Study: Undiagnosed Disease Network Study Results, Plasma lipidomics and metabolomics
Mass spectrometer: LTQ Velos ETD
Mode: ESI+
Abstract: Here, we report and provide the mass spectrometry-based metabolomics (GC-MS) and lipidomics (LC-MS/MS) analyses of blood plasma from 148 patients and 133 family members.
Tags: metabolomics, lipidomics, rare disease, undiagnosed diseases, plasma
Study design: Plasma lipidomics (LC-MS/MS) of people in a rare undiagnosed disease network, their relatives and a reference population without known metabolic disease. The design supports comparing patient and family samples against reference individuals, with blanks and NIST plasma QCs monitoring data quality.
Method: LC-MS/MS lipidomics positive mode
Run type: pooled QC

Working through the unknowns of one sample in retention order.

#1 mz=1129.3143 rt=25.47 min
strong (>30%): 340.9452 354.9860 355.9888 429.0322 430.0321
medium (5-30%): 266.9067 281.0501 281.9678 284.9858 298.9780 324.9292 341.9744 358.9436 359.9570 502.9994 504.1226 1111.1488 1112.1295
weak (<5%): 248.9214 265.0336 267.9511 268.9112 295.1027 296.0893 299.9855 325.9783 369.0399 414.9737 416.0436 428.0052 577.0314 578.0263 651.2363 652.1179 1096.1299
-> Reads as siloxane background ion. This scan alone may not settle the call. Estimated probability 0.93.

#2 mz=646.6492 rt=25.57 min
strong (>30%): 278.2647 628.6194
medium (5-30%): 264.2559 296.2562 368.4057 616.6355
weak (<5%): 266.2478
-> The ion is C43H84NO2+. This scan alone may not settle the call.

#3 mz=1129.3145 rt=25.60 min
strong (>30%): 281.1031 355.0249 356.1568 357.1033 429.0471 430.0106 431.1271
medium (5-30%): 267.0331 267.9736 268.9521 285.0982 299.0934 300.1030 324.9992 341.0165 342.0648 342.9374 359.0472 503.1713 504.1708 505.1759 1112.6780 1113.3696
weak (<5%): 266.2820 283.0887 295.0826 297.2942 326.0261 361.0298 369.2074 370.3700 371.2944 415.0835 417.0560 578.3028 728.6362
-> Reads as siloxane background ion. This scan alone may not settle the call. Estimated probability 0.93.
